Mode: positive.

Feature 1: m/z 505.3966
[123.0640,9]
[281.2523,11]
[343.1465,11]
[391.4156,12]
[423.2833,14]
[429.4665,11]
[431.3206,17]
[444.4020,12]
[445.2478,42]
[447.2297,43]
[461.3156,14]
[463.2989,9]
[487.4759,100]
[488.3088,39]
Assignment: Ion formula probably C30H53N2O4+. This scan alone may not settle the call. Much of the strong signal is not assigned to this ion. Retention time: 4870 s.

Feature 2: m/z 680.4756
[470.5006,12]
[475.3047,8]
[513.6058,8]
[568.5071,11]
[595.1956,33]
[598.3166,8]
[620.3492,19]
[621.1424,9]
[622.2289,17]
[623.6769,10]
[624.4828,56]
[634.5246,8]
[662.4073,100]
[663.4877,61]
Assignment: Ion formula probably C42H67NO4P+. This ion alone may not settle the call. Much of the strong signal is not assigned to this ion. Retention time: 4877 s.

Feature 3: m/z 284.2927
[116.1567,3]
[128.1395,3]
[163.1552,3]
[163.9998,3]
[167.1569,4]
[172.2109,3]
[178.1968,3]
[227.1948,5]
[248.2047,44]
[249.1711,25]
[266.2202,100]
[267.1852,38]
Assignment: Ion formula probably C18H38NO+. Much of the strong signal is not assigned to this ion. Retention time: 4879 s.

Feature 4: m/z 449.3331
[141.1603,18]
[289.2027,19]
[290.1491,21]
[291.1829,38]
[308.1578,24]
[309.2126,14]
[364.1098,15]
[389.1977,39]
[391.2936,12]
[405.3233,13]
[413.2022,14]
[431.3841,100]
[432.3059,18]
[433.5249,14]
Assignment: Ion formula probably C26H45N2O4+. This scan alone may not settle the call. Retention time: 4887 s.

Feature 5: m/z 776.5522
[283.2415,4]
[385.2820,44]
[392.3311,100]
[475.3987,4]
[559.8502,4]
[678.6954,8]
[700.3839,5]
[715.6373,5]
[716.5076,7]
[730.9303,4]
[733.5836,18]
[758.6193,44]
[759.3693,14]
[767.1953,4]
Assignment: Ion formula probably C45H79NO7P+. This scan alone may not settle the call. Retention time: 4901 s.

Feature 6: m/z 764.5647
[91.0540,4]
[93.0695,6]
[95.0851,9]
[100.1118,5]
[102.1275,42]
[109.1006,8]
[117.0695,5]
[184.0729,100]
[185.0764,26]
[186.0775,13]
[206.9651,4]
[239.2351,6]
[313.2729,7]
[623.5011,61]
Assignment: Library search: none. Formula: undetermined. Small ions: 109.1006 C8H13+, 102.1275 C6H16N+, 95.0851 C7H11+, 93.0695 C7H9+. Retention time: 4930 s.

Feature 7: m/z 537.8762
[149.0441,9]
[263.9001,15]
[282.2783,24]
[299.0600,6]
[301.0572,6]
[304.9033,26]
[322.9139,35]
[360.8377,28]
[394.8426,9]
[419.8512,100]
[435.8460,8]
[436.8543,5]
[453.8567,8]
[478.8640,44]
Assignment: Reads as inorganic or metal-containing ion. Retention time: 4948 s.

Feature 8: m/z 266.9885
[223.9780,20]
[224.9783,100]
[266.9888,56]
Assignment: Reads as inorganic or metal-containing ion. Retention time: 4970 s.

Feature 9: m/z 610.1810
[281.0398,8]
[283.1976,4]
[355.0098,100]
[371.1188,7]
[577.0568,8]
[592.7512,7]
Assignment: Reads as siloxane background ion. This scan alone may not settle the call. Retention time: 5000 s.

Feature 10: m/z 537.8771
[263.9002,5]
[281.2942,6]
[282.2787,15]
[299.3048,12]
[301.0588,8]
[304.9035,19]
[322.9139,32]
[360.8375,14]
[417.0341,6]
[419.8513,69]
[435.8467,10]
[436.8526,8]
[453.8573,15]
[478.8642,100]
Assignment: Reads as inorganic or metal-containing ion. Retention time: 5017 s.

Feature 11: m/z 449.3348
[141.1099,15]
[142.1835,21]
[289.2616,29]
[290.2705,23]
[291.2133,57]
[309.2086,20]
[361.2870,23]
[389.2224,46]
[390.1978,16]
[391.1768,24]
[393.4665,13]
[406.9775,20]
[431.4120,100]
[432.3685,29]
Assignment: Ion formula probably C26H45N2O4+. This scan alone may not settle the call. Retention time: 5021 s.

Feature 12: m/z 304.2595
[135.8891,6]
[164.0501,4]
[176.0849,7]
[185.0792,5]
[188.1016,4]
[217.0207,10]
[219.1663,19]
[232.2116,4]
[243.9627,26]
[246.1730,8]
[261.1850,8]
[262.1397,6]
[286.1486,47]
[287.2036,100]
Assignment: The ion is C18H35NNaO+. This ion alone may not settle the call. Much of the strong signal is not assigned to this ion. Retention time: 5031 s.

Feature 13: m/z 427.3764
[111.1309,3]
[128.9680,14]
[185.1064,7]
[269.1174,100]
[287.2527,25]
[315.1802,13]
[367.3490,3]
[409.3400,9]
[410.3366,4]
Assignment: The ion is C26H51O4+. This scan alone may not settle the call. Much of the strong signal is not assigned to this ion. Retention time: 5033 s.

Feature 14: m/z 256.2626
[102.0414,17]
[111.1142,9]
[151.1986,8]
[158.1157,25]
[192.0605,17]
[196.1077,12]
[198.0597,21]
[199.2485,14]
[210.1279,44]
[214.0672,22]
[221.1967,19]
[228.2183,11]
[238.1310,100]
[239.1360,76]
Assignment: Ion formula probably C16H34NO+. Much of the strong signal is not assigned to this ion. Retention time: 5063 s.

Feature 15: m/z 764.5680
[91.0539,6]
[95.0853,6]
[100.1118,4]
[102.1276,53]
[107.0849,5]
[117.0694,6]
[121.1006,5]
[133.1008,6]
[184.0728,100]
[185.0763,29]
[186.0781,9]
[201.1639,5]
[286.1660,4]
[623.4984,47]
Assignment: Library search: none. Formula: undetermined. Small ions: 133.1008 C10H13+, 121.1006 C9H13+, 117.0694 C9H9+, 107.0849 C8H11+, 102.1276 C6H16N+, 95.0853 C7H11+, 91.0539 C7H7+. Retention time: 5063 s.

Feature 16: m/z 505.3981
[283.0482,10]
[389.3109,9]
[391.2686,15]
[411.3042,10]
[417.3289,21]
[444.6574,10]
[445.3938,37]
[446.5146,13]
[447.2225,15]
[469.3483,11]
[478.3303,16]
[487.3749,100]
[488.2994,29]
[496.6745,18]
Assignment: Ion formula probably C30H53N2O4+. This scan alone may not settle the call. Retention time: 5069 s.

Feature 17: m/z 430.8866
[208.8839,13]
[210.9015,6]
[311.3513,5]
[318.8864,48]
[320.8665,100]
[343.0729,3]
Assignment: Reads as inorganic or metal-containing ion. This scan alone may not settle the call. Retention time: 5079 s.

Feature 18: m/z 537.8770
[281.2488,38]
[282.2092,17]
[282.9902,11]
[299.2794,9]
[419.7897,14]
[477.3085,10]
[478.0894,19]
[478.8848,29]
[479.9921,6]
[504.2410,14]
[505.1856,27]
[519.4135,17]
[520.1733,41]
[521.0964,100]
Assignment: Reads as inorganic or metal-containing ion. This scan alone may not settle the call. Retention time: 5082 s.

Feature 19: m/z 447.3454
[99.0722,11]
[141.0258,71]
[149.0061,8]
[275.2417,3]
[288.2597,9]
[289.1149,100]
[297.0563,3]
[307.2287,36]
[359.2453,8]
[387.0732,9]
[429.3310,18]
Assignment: Ion formula probably C28H47O4+. This scan alone may not settle the call. Much of the strong signal is not assigned to this ion. Retention time: 5086 s.

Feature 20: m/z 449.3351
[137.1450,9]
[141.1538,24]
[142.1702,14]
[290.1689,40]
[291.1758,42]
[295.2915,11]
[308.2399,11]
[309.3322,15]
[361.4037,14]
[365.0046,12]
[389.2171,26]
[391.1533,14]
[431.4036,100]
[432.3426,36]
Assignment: Ion formula probably C26H45N2O4+. This scan alone may not settle the call. Much of the strong signal is not assigned to this ion. Retention time: 5087 s.

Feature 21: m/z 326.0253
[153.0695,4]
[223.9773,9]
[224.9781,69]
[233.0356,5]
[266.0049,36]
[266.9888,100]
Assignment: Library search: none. Tentative formulas, best first: C12H12N3O4S2+, score 0.21. Neutral losses: C2H4O2 to 266.0049. Retention time: 5116 s.

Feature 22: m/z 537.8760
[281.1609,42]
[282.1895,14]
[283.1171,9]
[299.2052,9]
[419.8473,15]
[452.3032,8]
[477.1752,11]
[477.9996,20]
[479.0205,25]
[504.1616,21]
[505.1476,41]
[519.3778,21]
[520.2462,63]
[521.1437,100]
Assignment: Reads as inorganic or metal-containing ion. This scan alone may not settle the call. Retention time: 5148 s.

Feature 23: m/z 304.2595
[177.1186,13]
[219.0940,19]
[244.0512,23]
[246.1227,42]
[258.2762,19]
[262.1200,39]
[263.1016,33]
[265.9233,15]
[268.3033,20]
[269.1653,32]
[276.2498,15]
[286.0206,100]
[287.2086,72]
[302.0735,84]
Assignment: The ion is C18H35NNaO+. This ion alone may not settle the call. Much of the strong signal is not assigned to this ion. Retention time: 5164 s.

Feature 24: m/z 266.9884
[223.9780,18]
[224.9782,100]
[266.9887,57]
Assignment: Reads as inorganic or metal-containing ion. Retention time: 5171 s.

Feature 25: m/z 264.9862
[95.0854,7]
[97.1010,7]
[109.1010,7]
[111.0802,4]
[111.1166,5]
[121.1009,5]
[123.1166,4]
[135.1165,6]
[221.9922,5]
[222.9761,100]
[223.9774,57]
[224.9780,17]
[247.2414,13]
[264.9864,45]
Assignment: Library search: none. Formula: undetermined. Neutral losses: C2H2O to 222.9761. Retention time: 5174 s.

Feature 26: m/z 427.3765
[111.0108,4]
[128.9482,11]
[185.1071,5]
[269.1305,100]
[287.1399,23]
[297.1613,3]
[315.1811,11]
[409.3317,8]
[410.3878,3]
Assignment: The ion is C26H51O4+. This scan alone may not settle the call. Much of the strong signal is not assigned to this ion. Retention time: 5185 s.

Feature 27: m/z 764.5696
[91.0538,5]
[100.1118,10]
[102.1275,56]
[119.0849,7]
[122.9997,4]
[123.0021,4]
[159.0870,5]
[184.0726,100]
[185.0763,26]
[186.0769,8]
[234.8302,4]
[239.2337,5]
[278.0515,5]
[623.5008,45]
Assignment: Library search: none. Formula: undetermined. Small ions: 119.0849 C9H11+, 102.1275 C6H16N+, 100.1118 C6H14N+, 91.0538 C7H7+. Retention time: 5196 s.

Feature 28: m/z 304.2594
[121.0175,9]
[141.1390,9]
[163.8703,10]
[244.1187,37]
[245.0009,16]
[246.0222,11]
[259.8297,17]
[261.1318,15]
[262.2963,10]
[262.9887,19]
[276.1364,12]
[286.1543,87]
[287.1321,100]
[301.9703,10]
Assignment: The ion is C18H35NNaO+. This ion alone may not settle the call. Much of the strong signal is not assigned to this ion. Retention time: 5231 s.

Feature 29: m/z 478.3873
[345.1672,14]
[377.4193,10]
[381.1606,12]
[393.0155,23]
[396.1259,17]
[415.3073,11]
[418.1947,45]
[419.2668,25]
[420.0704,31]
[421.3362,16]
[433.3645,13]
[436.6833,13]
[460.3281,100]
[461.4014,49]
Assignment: Ion formula probably C29H52NO4+. Retention time: 5237 s.

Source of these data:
Species: Mus musculus
Acquired on: LTQ Orbitrap Velos
Treatment: wild-type West Nile virus
Strain: C57BL/6J
Method: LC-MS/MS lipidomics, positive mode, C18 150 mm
Material: brain cortex
Extract: MPLEx chloroform/methanol, lipid phase
Time: 1 days
Study: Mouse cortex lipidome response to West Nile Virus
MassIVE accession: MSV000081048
